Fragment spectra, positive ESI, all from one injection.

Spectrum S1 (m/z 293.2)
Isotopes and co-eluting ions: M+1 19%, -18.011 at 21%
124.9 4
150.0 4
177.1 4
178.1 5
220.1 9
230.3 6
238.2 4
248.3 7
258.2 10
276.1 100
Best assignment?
Best ion formula, uncertain: C18H29O3+. The call may need more than this one scan. Eluted at 86.6 min. CE 35.

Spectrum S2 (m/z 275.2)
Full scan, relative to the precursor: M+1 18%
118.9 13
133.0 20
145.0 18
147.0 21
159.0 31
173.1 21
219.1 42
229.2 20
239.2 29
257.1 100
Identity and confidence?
Best ion formula, uncertain: C18H27O2+. The call may need more than this one scan. Eluted at 86.6 min. CE 35.

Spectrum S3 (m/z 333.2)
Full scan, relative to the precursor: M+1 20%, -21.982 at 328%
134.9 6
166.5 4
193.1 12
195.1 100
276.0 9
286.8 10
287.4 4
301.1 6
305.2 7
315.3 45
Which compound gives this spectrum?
Best ion formula, uncertain: C20H29O4+. The call may need more than this one scan. Eluted at 86.5 min. CE 35.

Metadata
Organisms in the study include: Daucus carota, Capsicum annuum, Malus pumila, Brassica oleracea var. italica
MS platform: LTQ-FT (Thermo Fisher Scientific)
Sample: isolate: KDRI2022_SE62_KP006; tissue: fruit; organism: Solanum melongena
Dataset: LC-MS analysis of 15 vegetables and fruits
